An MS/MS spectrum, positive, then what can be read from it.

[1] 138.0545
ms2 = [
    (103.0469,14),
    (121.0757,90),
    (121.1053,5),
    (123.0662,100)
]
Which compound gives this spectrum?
Tentative composition C7H8NO2+. Much of the strong signal is not assigned to this ion. Eluted at 254 s.

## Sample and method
Source given for the study: Environmental
Instrument: Agilent 6545 LC/Q-TOF
Medium: GAM medium
Treatment: Rifabutin
Data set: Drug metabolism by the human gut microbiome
